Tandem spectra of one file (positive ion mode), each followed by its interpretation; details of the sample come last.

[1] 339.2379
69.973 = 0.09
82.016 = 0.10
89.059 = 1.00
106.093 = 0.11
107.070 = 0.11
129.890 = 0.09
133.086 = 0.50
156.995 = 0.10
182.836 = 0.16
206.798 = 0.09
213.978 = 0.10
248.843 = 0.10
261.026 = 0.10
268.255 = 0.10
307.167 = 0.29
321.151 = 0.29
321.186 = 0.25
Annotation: Fragments with one fitting formula: 133.086 C6H13O3+, 107.070 C4H11O3+, 89.059 C4H9O2+. Possible markers: 133.086 (polyethylene glycol unit), 89.059 (polyethylene glycol unit). Formula candidates: C16H35O7+ (29% of fragment height). Observed at 5.5 min.

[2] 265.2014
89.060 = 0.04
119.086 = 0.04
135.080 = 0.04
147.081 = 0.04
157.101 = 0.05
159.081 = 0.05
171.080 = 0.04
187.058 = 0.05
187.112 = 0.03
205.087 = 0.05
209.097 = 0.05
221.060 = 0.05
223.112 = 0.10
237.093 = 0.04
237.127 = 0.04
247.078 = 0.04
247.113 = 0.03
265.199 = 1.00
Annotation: Ion formula C13H29O5+; adduct and structure open. This scan alone may not settle the call. Observed at 5.7 min.

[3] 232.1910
70.065 = 0.04 C4H8N+ (C8H18O3 lost)
88.075 = 0.79 C4H10NO+ (C8H16O2 lost)
106.086 = 1.00 C4H12NO2+ (piece *N(CCO)CCO)
127.111 = 0.04
171.138 = 0.66 C10H19O2+ (C2H7NO lost)
172.141 = 0.03
214.180 = 0.05 C12H24NO2+ (H2O lost)
232.190 = 0.36 precursor
Annotation: Likely N,N-bis(2-hydroxyethyl)octanamide, CCCCCCCC(=O)N(CCO)CCO (C12H25NO3, [M+H]+). Class: Fatty Acyls. Confidence 0.78. Observed at 5.7 min.
Chance of each structure for C12H25NO3 [M+H]+: N,N-bis(2-hydroxyethyl)octanamide, CCCCCCCC(=O)N(CCO)CCO: 78%; other: 22%

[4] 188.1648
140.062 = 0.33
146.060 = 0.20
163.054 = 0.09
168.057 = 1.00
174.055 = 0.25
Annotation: Ion formula C10H22NO2+; adduct and structure open. This scan alone may not settle the call. Observed at 5.7 min.

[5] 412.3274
57.033 = 0.05 C3H5O+
59.049 = 0.72 C3H7O+
115.075 = 0.13 C6H11O2+
117.054 = 0.14 C5H9O3+
117.091 = 1.00 C6H13O2+
131.070 = 0.09 C6H11O3+
151.987 = 0.06
175.133 = 0.34 C9H19O3+
190.942 = 0.06
199.056 = 0.06
233.174 = 0.11
239.113 = 0.09
273.123 = 0.08
287.139 = 0.08
361.674 = 0.06
394.203 = 0.13
395.197 = 0.09
407.992 = 0.08
Annotation: Ion C20H46NO7+, likely [M+NH4]+ of C20H42O7; structure open. This scan alone may not settle the call. Confidence 0.90. Observed at 5.7 min.
Chance of each structure for C20H42O7 [M+NH4]+: CCOC(C)COC(C)COC(C)COC(C)COC(C)COC(C)CO: 35%; CCOCC(C)OCC(C)OCC(C)OCC(C)OCC(C)OCC(C)O: 22%; other: 43%

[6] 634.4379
59.049 = 0.10 C3H7O+
87.043 = 0.18 C4H7O2+
89.059 = 0.67 C4H9O2+
101.059 = 0.09 C5H9O2+
103.075 = 0.18 C5H11O2+
117.054 = 1.00 C5H9O3+
117.090 = 0.10 C6H13O2+
131.070 = 0.35 C6H11O3+
133.085 = 0.60 C6H13O3+
147.101 = 0.21 C7H15O3+
151.111 = 0.25 C10H15O+
186.112 = 0.14 C9H16NO3+
194.118 = 0.21 C11H16NO2+
220.060 = 0.09 C11H10NO4+
252.086 = 0.65 C12H14NO5+
270.095 = 0.12 C12H16NO6+
292.116 = 0.13 C15H18NO5+
306.133 = 0.36 C16H20NO5+
Annotation: Ion formula C29H64NO13+; adduct and structure open. Class: Organooxygen compounds. This scan alone may not settle the call. Confidence 0.92. Observed at 5.8 min.

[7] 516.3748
59.049 = 0.05 C3H7O+
73.064 = 0.27 C4H9O+
87.044 = 0.05 C4H7O2+
89.059 = 0.09 C4H9O2+
103.075 = 0.04 C5H11O2+
117.054 = 1.00 C5H9O3+
117.090 = 0.03
131.070 = 0.84 C6H11O3+
133.085 = 0.11 C6H13O3+
145.085 = 0.23 C7H13O3+
147.101 = 0.03
161.080 = 0.10 C7H13O4+
175.096 = 0.06 C8H15O4+
504.000 = 0.03
Annotation: Ion C24H54NO10+, likely [M+NH4]+ of C24H50O10; structure open. Class: Organooxygen compounds. Confidence 0.86. Observed at 5.9 min.

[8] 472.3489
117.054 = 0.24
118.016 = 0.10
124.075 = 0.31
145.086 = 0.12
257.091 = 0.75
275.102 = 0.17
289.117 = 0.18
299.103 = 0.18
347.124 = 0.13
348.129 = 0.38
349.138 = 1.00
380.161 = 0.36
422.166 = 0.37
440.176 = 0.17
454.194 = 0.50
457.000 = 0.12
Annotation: Ion formula C22H50NO9+; adduct and structure open. This scan alone may not settle the call. Observed at 6.0 min.

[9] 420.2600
89.059 = 0.57 C4H9O2+ (piece *CCOCCO)
115.075 = 0.33 C6H11O2+
116.078 = 0.08
121.064 = 1.00 C8H9O+ (piece *CCOc1ccccc1)
133.085 = 0.57 C6H13O3+ (piece *CCOCCOCCO)
139.074 = 0.08 C8H11O2+ (piece *OCCOc1ccccc1)
147.080 = 0.09 C10H11O+
165.091 = 0.83 C10H13O2+ (piece *CCOCCOc1ccccc1)
209.116 = 0.29 C12H17O3+ (piece *CCOCCOCCOc1ccccc1)
295.140 = 0.09
360.184 = 0.09
384.213 = 0.08
384.253 = 0.08
388.171 = 0.11
388.210 = 0.13
402.224 = 0.24 C20H34O8+•
402.262 = 0.09
407.997 = 0.10
Annotation: Likely OCCOCCOCCOCCOCCOCCOCCOc1ccccc1 (C20H34O8, [M+NH4]+). Class: Phenol ethers. Confidence 0.72. Observed at 6.0 min.
Chance of each structure for C20H34O8 [M+NH4]+: OCCOCCOCCOCCOCCOCCOCCOc1ccccc1: 72%; other: 28%

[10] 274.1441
84.080 = 0.01
86.096 = 0.03 C5H12N+ (C11H8O3 lost)
112.075 = 0.02 C6H10NO+ (C10H10O2 lost)
123.044 = 0.02 C7H7O2+ (C9H13NO lost)
147.044 = 0.01 C9H7O2+ (C7H13NO lost)
148.047 = 0.02
152.107 = 0.03 C9H14NO+ (C7H6O2 lost)
153.018 = 0.01
154.021 = 0.01
161.059 = 0.01 C10H9O2+ (C6H11NO lost)
189.054 = 0.27 C11H9O3+ (C5H11N lost)
193.122 = 0.01
200.164 = 0.03
242.154 = 0.01
256.135 = 0.01
257.056 = 0.01
274.143 = 1.00 precursor
Annotation: Tentatively O=C(C=CC=Cc1ccc(O)c(O)c1)N1CCCCC1 (C16H19NO3, [M+H]+). Confidence 0.62. Observed at 6.0 min.
Chance of each structure for C16H19NO3 [M+H]+: O=C(C=CC=Cc1ccc(O)c(O)c1)N1CCCCC1: 62%; other: 38%

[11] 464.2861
87.044 = 0.05 C4H7O2+
89.059 = 0.51 C4H9O2+
93.069 = 0.05 C7H9+
107.070 = 0.05 C4H11O3+
119.049 = 0.02
121.064 = 1.00 C8H9O+
131.070 = 0.03
133.085 = 0.59 C6H13O3+
139.075 = 0.06 C8H11O2+
147.080 = 0.12 C10H11O+
149.095 = 0.02
165.090 = 0.73 C10H13O2+
177.112 = 0.13 C8H17O4+
191.107 = 0.02
209.116 = 0.23 C12H17O3+
455.998 = 0.04
Annotation: Tentatively OCCOCCOCCOCCOCCOCCOCCOCCOc1ccccc1 (C22H38O9, [M+NH4]+). Class: Phenol ethers. Confidence 0.67. Observed at 6.1 min.
Chance of each structure for C22H38O9 [M+NH4]+: OCCOCCOCCOCCOCCOCCOCCOCCOc1ccccc1: 67%; other: 33%

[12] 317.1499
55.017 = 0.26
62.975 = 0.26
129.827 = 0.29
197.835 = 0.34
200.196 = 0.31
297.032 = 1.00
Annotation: Best ion formula, uncertain: C17H21N2O4+. This scan alone may not settle the call. Observed at 6.1 min.

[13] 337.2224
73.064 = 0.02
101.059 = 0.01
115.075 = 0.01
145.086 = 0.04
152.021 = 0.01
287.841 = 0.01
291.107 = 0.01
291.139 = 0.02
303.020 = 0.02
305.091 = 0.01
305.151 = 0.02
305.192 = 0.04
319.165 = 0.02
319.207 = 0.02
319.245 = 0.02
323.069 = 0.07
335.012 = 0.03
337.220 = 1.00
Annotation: Fragments with one fitting formula: 145.086 C7H13O3+, 115.075 C6H11O2+, 101.059 C5H9O2+, 73.064 C4H9O+. Observed at 6.2 min.

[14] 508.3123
87.044 = 0.07 C4H7O2+
89.059 = 0.49 C4H9O2+ (piece *CCOCCO)
91.054 = 0.02
93.069 = 0.05 C7H9+
107.070 = 0.04
119.049 = 0.02
121.064 = 1.00 C8H9O+ (piece *CCOc1ccccc1)
131.069 = 0.02
133.085 = 0.53 C6H13O3+ (piece *CCOCCOCCO)
139.075 = 0.05 C8H11O2+ (piece *OCCOc1ccccc1)
147.080 = 0.13 C10H11O+
149.096 = 0.03
165.090 = 0.68 C10H13O2+ (piece *CCOCCOc1ccccc1)
177.112 = 0.10 C8H17O4+ (piece *CCOCCOCCOCCO)
191.106 = 0.03
209.117 = 0.19 C12H17O3+ (piece *CCOCCOCCOc1ccccc1)
Annotation: Likely OCCOCCOCCOCCOCCOCCOCCOCCOCCOc1ccccc1 (C24H42O10, [M+NH4]+). Class: Phenol ethers. Confidence 0.76. Observed at 6.2 min.
Chance of each structure for C24H42O10 [M+NH4]+: OCCOCCOCCOCCOCCOCCOCCOCCOCCOc1ccccc1: 76%; other: 24%

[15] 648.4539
59.049 = 0.17 C3H7O+
73.028 = 0.03
73.064 = 0.15 C4H9O+
87.044 = 0.09 C4H7O2+
89.059 = 0.54 C4H9O2+
101.059 = 0.09 C5H9O2+
103.075 = 0.24 C5H11O2+
107.069 = 0.03
117.054 = 1.00 C5H9O3+
117.091 = 0.07 C6H13O2+
129.091 = 0.04
131.070 = 0.38 C6H11O3+
133.085 = 0.43 C6H13O3+
145.086 = 0.09 C7H13O3+
147.101 = 0.24 C7H15O3+
161.081 = 0.09 C7H13O4+
177.112 = 0.04 C8H17O4+
191.128 = 0.06 C9H19O4+
Annotation: Ion C30H66NO13+, likely [M+NH4]+ of C30H62O13; structure open. Confidence 0.83. Observed at 6.2 min.

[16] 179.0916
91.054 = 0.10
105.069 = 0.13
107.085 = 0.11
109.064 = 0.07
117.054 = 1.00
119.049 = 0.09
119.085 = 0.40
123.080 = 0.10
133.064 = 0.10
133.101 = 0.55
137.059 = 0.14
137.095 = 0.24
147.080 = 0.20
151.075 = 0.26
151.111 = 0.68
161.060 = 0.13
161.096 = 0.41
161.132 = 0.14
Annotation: Fragments with one fitting formula: 133.101 C10H13+, 123.080 C8H11O+, 119.085 C9H11+, 117.054 C5H9O3+, 107.085 C8H11+, 105.069 C8H9+. Observed at 6.3 min.

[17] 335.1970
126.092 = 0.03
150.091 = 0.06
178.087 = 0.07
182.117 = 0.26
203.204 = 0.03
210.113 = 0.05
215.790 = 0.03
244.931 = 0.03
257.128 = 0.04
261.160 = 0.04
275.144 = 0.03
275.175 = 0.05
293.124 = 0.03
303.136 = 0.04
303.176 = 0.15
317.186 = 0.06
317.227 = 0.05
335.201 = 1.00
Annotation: Neutral losses: C2H4O2 to 275.175. Fragments with one fitting formula: 150.091 C9H12NO+. Observed at 6.3 min.

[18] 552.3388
87.044 = 0.09 C4H7O2+
89.059 = 0.49 C4H9O2+ (piece *CCOCCO)
93.070 = 0.05 C7H9+
107.070 = 0.05 C4H11O3+ (piece *OCCOCCO)
121.064 = 1.00 C8H9O+ (piece *CCOc1ccccc1)
133.086 = 0.50 C6H13O3+ (piece *CCOCCOCCO)
139.075 = 0.04 C8H11O2+ (piece *OCCOc1ccccc1)
147.080 = 0.12 C10H11O+
149.096 = 0.03
165.091 = 0.63 C10H13O2+ (piece *CCOCCOc1ccccc1)
177.111 = 0.09 C8H17O4+ (piece *CCOCCOCCOCCO)
209.117 = 0.18 C12H17O3+ (piece *CCOCCOCCOc1ccccc1)
Annotation: Likely OCCOCCOCCOCCOCCOCCOCCOCCOCCOCCOc1ccccc1 (C26H46O11, [M+NH4]+). Class: Phenol ethers. Confidence 0.74. Observed at 6.3 min.
Chance of each structure for C26H46O11 [M+NH4]+: OCCOCCOCCOCCOCCOCCOCCOCCOCCOCCOc1ccccc1: 74%; other: 26%

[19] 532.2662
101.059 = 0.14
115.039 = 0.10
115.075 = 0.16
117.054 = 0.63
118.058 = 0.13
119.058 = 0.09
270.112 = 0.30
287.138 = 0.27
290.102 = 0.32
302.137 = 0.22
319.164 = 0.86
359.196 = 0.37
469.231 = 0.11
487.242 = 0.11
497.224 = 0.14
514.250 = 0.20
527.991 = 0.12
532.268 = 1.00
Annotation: Neutral losses: CH3NO to 487.242. Fragments with one fitting formula: 117.054 C5H9O3+, 115.039 C5H7O3+, 101.059 C5H9O2+. Formula candidates: C27H38N3O8+ (76% of fragment height). Observed at 6.3 min.

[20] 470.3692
59.049 = 0.48 C3H7O+
73.065 = 0.19 C4H9O+
87.043 = 0.09 C4H7O2+
115.075 = 0.11 C6H11O2+
117.054 = 0.65 C5H9O3+
117.091 = 1.00 C6H13O2+
131.070 = 0.86 C6H11O3+
140.970 = 0.06
145.085 = 0.23 C7H13O3+
161.081 = 0.13 C7H13O4+
172.166 = 0.07
175.132 = 0.40 C9H19O3+
184.108 = 0.21
233.174 = 0.12 C12H25O4+
345.181 = 0.20
410.300 = 0.10
434.197 = 0.07
455.996 = 0.18
Annotation: Ion C23H52NO8+, likely [M+NH4]+ of C23H48O8; structure open. This scan alone may not settle the call. Confidence 0.76. Observed at 6.4 min.
Chance of each structure for C23H48O8 [M+NH4]+: CCOC(C)COC(C)COC(C)COC(C)COC(C)COC(C)COC(C)CO: 17%; CCOCC(C)OCC(C)OCC(C)OCC(C)OCC(C)OCC(C)OCC(C)O: 16%; other: 67%

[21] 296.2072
59.049 = 0.03
89.059 = 0.13 C4H9O2+
101.096 = 0.04
117.054 = 1.00 C5H9O3+ (C8H21NO3 lost)
145.122 = 0.14 C8H17O2+ (C5H13NO4 lost)
147.101 = 0.03
161.080 = 0.04 C7H13O4+ (C6H17NO2 lost)
163.096 = 0.06 C7H15O4+ (C6H15NO2 lost)
223.117 = 0.10 C9H19O6+ (C4H11N lost)
279.180 = 0.03
Annotation: Tentatively methyl 2-[2-[2-(2-butoxyethoxy)ethoxy]ethoxy]acetate, CCCCOCCOCCOCCOCC(=O)OC (C13H26O6, [M+NH4]+). Confidence 0.66. Observed at 6.4 min.
Chance of each structure for C13H26O6 [M+NH4]+: methyl 2-[2-[2-(2-butoxyethoxy)ethoxy]ethoxy]acetate, CCCCOCCOCCOCCOCC(=O)OC: 66%; other: 34%

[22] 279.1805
59.049 = 0.07 C3H7O+
89.059 = 0.18 C4H9O2+ (C9H18O4 lost)
101.095 = 0.04 C6H13O+ (C7H14O5 lost)
103.075 = 0.03
117.054 = 1.00 C5H9O3+ (C8H18O3 lost)
145.122 = 0.04 C8H17O2+ (C5H10O4 lost)
163.096 = 0.03
201.073 = 0.04
201.128 = 0.04
205.122 = 0.04
219.101 = 0.05
219.137 = 0.07
233.153 = 0.05
247.097 = 0.03
247.132 = 0.06
261.091 = 0.03
261.148 = 0.06
261.185 = 0.03
Annotation: Tentatively methyl 2-[2-[2-(2-butoxyethoxy)ethoxy]ethoxy]acetate, CCCCOCCOCCOCCOCC(=O)OC (C13H26O6, [M+H]+). Confidence 0.52. Observed at 6.4 min.
Chance of each structure for C13H26O6 [M+H]+: methyl 2-[2-[2-(2-butoxyethoxy)ethoxy]ethoxy]acetate, CCCCOCCOCCOCCOCC(=O)OC: 52%; CCCCOCCOCCOCCOC(=O)COC (in silico): 3%; other: 45%

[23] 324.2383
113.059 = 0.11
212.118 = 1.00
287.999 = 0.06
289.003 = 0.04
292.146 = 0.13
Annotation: Ion formula C15H34NO6+; adduct and structure open. This scan alone may not settle the call. Observed at 6.4 min.

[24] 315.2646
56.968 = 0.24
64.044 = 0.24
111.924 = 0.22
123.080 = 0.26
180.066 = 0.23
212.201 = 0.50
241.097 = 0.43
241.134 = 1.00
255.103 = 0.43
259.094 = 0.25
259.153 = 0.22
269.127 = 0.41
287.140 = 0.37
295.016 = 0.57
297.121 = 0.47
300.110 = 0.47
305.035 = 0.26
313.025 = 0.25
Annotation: Best ion formula, uncertain: C17H35N2O3+. This scan alone may not settle the call. Observed at 6.4 min.

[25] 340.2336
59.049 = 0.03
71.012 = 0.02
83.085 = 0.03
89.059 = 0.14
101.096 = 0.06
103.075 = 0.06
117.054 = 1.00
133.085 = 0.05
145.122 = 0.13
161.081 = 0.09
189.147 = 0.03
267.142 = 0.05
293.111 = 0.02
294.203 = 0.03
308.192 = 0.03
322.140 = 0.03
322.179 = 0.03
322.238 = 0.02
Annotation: Formula candidates: C15H34NO7+ (73% of fragment height). Under C15H34NO7+: assigned ions: 267.142 C11H23O7+, 161.081 C7H13O4+, 145.122 C8H17O2+, 133.085 C6H13O3+, 117.054 C5H9O3+, 103.075 C5H11O2+, 101.096 C6H13O+, 89.059 C4H9O2+. Observed at 6.5 min.

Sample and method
Source given for the study: environmental samples
Mass spectrometer: LTQ Orbitrap Elite
Sample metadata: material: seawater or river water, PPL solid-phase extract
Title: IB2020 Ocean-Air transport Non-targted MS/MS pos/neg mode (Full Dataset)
